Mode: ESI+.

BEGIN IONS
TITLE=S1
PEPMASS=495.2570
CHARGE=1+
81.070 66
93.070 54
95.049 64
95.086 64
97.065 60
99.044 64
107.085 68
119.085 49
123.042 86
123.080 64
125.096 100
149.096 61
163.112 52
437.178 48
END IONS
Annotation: By mass alone: 163.112 C11H15O+, 119.085 C9H11+, 107.085 C8H11+, 99.044 C5H7O2+, 97.065 C6H9O+, 95.086 C7H11+, 95.049 C6H7O+, 93.070 C7H9+, 81.070 C6H9+. Candidate ion formulas, none certain: C24H40NaO9+ (100% of fragment height). It comes off at 4.4 min.

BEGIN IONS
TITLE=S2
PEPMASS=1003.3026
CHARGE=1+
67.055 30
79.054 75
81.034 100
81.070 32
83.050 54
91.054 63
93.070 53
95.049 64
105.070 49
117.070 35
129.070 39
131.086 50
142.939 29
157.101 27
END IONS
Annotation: By mass alone: 157.101 C12H13+, 131.086 C10H11+, 129.070 C10H9+, 117.070 C9H9+, 105.070 C8H9+, 95.049 C6H7O+, 93.070 C7H9+, 91.054 C7H7+, 83.050 C5H7O+, 81.070 C6H9+, 81.034 C5H5O+, 79.054 C6H7+, 67.055 C5H7+. It comes off at 4.8 min.

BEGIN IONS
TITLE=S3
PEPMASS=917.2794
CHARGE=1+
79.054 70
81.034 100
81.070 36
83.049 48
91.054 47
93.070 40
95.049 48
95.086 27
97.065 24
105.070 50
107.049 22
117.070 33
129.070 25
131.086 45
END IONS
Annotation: By mass alone: 131.086 C10H11+, 129.070 C10H9+, 117.070 C9H9+, 107.049 C7H7O+, 105.070 C8H9+, 97.065 C6H9O+, 95.086 C7H11+, 95.049 C6H7O+, 93.070 C7H9+, 91.054 C7H7+, 83.049 C5H7O+, 81.070 C6H9+, 81.034 C5H5O+, 79.054 C6H7+. It comes off at 4.6 min.

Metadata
MS platform: Q Exactive
Method: C18 RP-UHPLC Q Exactive positive
Run type: blank
Dataset: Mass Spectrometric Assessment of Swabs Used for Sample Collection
